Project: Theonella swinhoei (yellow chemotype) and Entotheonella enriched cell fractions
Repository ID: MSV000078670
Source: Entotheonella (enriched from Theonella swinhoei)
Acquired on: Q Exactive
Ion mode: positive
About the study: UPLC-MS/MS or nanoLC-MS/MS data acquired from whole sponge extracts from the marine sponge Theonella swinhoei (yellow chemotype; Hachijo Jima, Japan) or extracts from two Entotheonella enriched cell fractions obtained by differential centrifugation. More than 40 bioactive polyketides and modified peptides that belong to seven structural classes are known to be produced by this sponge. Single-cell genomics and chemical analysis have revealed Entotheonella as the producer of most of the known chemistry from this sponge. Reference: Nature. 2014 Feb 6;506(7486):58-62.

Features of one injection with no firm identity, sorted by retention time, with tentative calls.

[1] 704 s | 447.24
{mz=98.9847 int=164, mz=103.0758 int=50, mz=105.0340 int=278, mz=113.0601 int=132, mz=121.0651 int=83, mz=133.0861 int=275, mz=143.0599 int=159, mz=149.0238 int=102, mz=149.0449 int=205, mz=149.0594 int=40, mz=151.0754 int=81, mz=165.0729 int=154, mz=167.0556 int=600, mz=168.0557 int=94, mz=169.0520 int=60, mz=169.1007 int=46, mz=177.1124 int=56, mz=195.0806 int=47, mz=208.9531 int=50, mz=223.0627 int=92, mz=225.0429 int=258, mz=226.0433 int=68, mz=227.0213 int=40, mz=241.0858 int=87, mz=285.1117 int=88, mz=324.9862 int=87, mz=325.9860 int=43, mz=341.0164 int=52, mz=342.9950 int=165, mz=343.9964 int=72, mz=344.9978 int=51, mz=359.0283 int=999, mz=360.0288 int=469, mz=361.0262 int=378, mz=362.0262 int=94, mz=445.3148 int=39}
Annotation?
Fragments with one fitting formula: 121.0651 C8H9O+, 113.0601 C6H9O2+.

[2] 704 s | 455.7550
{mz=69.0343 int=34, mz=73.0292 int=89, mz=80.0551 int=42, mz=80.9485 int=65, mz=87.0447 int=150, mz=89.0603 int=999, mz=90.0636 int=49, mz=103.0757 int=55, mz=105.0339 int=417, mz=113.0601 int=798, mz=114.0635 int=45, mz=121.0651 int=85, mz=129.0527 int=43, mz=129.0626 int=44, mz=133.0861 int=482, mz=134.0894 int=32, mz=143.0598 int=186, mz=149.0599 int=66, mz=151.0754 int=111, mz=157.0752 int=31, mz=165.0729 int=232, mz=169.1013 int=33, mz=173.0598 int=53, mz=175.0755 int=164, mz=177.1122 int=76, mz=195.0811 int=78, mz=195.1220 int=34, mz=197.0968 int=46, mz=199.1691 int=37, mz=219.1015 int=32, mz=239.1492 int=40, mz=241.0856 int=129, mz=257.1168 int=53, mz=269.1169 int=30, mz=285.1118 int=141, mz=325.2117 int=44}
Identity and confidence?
Fragments with one fitting formula: 121.0651 C8H9O+, 113.0601 C6H9O2+, 103.0757 C5H11O2+, 89.0603 C4H9O2+, 87.0447 C4H7O2+, 73.0292 C3H5O2+. Commonly read as 89.0603 (polyethylene glycol unit), though other structures fit.

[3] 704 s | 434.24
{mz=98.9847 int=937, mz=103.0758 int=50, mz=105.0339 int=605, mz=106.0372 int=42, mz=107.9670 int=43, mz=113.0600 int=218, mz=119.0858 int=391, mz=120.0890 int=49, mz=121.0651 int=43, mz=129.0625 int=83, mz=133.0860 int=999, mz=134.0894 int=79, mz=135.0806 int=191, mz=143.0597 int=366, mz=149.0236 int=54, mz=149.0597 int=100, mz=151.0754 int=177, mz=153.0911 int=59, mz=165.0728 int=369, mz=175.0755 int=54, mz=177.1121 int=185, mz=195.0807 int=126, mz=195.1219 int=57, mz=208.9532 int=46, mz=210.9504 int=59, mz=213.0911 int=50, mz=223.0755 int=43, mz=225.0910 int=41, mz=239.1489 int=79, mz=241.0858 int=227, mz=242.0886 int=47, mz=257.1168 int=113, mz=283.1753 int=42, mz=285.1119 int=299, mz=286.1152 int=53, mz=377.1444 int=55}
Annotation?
Fragments with one fitting formula: 119.0858 C9H11+, 113.0600 C6H9O2+, 103.0758 C5H11O2+.

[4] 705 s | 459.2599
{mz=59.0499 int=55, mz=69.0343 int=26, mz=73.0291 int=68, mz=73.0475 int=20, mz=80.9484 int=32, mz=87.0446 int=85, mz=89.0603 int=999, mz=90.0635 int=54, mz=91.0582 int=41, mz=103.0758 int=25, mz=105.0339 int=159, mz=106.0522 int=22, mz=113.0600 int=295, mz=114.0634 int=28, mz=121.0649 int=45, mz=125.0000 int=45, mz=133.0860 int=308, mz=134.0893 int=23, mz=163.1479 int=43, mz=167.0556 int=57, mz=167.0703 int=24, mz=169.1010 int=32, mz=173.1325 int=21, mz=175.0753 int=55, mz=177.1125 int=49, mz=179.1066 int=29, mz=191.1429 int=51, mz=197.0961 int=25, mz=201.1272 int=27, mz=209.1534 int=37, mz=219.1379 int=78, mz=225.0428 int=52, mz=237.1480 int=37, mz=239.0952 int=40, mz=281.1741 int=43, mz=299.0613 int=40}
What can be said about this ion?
Fragments with one fitting formula: 113.0600 C6H9O2+, 89.0603 C4H9O2+, 87.0446 C4H7O2+, 73.0291 C3H5O2+, 59.0499 C3H7O+. Commonly read as 89.0603 (polyethylene glycol unit), though other structures fit.

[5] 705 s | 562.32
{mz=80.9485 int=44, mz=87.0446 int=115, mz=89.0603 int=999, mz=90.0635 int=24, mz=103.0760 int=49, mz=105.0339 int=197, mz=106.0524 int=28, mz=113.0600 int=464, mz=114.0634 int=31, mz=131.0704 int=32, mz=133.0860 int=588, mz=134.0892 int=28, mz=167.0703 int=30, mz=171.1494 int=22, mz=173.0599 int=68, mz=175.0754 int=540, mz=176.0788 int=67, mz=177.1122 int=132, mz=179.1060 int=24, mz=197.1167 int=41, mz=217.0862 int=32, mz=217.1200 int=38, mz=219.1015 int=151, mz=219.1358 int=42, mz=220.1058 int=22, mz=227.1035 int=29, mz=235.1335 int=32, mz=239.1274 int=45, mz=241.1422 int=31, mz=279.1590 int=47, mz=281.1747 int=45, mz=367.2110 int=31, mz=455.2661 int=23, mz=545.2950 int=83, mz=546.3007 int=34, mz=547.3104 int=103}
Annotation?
Fragments with one fitting formula: 113.0600 C6H9O2+, 89.0603 C4H9O2+, 87.0446 C4H7O2+. Commonly read as 89.0603 (polyethylene glycol unit), though other structures fit.

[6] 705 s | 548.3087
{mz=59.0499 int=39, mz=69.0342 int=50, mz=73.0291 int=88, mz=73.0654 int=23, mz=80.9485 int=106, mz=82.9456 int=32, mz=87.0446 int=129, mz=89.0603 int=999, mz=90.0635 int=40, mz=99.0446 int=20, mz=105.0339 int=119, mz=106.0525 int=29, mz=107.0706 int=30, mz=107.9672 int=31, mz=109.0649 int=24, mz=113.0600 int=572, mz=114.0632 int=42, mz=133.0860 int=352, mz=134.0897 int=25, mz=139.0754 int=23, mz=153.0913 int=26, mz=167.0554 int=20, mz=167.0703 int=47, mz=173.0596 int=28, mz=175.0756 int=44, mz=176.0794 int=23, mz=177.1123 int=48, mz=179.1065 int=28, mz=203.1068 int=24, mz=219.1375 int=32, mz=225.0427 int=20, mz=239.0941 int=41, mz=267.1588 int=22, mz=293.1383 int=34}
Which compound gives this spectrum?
Fragments with one fitting formula: 113.0600 C6H9O2+, 89.0603 C4H9O2+, 87.0446 C4H7O2+, 73.0291 C3H5O2+. Commonly read as 89.0603 (polyethylene glycol unit), though other structures fit.

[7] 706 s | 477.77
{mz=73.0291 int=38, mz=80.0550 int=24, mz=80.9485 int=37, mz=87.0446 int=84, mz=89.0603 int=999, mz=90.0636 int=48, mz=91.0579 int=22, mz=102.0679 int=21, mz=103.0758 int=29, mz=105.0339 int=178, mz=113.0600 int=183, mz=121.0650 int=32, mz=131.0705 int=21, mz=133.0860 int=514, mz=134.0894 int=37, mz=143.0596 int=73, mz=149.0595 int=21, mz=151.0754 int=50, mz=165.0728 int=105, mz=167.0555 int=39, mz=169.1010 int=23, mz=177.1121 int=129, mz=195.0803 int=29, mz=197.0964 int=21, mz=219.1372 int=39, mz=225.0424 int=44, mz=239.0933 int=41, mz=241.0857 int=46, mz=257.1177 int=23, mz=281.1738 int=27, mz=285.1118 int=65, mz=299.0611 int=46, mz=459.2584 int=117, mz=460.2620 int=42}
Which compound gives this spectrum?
Fragments with one fitting formula: 113.0600 C6H9O2+, 89.0603 C4H9O2+, 87.0446 C4H7O2+. Commonly read as 89.0603 (polyethylene glycol unit), though other structures fit.

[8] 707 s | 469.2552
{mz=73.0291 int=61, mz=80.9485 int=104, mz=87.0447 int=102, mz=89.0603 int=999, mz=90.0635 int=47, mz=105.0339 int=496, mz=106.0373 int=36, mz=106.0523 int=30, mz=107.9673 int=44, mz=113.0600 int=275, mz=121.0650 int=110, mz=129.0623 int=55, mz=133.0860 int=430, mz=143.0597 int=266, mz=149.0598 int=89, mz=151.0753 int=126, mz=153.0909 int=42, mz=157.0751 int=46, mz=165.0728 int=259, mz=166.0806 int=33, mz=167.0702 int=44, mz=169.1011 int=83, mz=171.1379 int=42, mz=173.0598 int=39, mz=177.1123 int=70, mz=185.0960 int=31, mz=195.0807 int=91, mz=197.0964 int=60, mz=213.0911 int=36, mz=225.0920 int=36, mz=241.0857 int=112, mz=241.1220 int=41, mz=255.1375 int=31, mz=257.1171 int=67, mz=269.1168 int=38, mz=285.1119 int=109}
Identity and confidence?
Fragments with one fitting formula: 121.0650 C8H9O+, 113.0600 C6H9O2+, 89.0603 C4H9O2+, 87.0447 C4H7O2+, 73.0291 C3H5O2+. Commonly read as 89.0603 (polyethylene glycol unit), though other structures fit.

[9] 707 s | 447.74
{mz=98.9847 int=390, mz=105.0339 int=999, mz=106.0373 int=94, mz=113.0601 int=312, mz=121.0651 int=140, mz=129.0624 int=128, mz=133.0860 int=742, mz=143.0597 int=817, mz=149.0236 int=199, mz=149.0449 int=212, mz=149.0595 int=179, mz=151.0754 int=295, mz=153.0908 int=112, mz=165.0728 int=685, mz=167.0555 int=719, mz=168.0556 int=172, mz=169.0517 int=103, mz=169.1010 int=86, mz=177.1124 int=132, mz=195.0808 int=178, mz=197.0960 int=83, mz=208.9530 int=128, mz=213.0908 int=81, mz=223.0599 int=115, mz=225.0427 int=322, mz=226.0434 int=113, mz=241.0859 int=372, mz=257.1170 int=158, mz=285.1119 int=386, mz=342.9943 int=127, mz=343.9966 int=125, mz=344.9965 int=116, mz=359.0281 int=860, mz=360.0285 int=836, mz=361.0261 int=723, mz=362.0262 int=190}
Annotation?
Fragments with one fitting formula: 169.0517 C9H5N4+, 121.0651 C8H9O+, 113.0601 C6H9O2+.

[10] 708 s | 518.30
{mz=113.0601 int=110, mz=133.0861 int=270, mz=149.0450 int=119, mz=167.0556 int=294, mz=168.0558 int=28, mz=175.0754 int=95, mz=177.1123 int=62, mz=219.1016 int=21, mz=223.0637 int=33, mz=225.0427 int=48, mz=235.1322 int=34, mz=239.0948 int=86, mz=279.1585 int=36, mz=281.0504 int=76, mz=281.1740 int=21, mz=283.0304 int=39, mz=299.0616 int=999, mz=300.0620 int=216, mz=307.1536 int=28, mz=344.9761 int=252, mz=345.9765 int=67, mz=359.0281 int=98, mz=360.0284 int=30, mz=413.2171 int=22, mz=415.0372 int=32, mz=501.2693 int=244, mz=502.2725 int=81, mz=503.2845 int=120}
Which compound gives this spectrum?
Fragments with one fitting formula: 149.0450 C5H9O5+, 113.0601 C6H9O2+.

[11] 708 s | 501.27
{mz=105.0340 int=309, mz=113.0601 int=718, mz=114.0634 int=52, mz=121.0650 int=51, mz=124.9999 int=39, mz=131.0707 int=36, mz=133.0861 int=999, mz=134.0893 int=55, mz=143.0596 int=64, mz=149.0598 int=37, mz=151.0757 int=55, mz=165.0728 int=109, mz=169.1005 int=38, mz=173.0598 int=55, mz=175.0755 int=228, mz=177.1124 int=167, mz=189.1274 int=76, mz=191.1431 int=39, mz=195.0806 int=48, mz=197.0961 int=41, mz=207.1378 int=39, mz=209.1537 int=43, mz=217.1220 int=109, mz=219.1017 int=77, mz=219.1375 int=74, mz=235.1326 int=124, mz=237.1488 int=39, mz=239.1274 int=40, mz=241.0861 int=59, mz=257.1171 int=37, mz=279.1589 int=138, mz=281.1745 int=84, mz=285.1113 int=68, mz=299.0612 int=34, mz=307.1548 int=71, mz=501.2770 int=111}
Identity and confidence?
Fragments with one fitting formula: 121.0650 C8H9O+, 113.0601 C6H9O2+.

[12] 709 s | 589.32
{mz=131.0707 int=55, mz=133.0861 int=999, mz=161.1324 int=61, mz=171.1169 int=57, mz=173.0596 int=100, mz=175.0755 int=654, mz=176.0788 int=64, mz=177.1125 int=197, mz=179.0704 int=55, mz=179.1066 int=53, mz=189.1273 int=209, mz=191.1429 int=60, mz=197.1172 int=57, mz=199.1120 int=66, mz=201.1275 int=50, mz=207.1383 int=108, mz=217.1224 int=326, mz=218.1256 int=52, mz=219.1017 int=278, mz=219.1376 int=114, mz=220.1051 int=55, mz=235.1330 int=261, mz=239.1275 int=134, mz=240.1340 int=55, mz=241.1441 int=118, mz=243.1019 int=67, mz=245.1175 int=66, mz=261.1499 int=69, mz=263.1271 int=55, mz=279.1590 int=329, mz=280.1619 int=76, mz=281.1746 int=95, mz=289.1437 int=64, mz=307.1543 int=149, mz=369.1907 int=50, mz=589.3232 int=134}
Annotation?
Fragments with one fitting formula: 171.1169 C13H15+, 131.0707 C6H11O3+.

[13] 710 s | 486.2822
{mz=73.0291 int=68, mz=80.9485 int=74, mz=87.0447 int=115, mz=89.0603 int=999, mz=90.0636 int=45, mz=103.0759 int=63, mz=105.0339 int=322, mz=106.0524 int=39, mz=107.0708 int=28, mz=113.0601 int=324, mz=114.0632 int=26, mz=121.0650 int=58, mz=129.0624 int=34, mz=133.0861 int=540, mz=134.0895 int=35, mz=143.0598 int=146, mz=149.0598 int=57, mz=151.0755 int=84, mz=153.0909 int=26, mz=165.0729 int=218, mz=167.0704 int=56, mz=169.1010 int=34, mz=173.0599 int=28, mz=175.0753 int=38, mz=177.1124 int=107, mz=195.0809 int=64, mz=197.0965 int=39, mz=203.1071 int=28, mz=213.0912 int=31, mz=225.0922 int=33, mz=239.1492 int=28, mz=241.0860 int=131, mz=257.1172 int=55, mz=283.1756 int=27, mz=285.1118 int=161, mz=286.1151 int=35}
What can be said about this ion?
Fragments with one fitting formula: 121.0650 C8H9O+, 113.0601 C6H9O2+, 103.0759 C5H11O2+, 89.0603 C4H9O2+, 87.0447 C4H7O2+, 73.0291 C3H5O2+. Commonly read as 89.0603 (polyethylene glycol unit), though other structures fit.

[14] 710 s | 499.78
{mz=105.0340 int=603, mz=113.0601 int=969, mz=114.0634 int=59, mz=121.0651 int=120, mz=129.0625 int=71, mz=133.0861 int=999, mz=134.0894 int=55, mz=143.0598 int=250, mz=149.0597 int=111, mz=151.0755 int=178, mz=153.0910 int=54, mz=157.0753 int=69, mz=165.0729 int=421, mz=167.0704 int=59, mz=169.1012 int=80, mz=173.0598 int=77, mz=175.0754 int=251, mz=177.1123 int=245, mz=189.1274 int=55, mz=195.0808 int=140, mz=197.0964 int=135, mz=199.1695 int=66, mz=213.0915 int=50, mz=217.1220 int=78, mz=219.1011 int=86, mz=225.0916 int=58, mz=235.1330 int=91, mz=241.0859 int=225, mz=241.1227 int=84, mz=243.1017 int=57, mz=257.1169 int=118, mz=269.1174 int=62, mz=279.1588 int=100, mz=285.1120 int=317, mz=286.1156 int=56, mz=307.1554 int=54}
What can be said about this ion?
Fragments with one fitting formula: 121.0651 C8H9O+, 113.0601 C6H9O2+.

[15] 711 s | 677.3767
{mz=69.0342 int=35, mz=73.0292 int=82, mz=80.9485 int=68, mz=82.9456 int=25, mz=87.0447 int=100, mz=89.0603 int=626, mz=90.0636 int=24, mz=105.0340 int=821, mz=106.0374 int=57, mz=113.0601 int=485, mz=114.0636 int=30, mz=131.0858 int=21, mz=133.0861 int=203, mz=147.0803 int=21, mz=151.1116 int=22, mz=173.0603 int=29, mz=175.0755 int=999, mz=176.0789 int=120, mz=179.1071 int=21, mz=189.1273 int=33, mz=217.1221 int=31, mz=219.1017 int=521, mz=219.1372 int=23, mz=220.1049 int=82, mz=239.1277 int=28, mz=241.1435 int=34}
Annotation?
Fragments with one fitting formula: 113.0601 C6H9O2+, 89.0603 C4H9O2+, 87.0447 C4H7O2+, 73.0292 C3H5O2+. Commonly read as 89.0603 (polyethylene glycol unit), though other structures fit.

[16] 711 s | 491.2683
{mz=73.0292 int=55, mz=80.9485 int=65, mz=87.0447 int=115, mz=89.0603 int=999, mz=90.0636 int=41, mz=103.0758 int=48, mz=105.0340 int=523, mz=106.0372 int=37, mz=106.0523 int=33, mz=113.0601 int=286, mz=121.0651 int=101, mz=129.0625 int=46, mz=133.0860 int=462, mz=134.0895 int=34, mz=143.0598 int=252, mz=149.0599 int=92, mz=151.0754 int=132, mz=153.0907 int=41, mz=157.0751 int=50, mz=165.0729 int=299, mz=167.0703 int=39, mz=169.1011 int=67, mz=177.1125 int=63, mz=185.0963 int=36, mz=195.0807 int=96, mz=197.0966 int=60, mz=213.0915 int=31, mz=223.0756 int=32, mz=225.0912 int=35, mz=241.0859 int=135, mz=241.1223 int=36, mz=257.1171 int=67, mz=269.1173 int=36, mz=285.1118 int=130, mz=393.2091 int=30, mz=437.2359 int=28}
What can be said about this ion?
Fragments with one fitting formula: 121.0651 C8H9O+, 113.0601 C6H9O2+, 89.0603 C4H9O2+, 87.0447 C4H7O2+, 73.0292 C3H5O2+. Commonly read as 89.0603 (polyethylene glycol unit), though other structures fit.
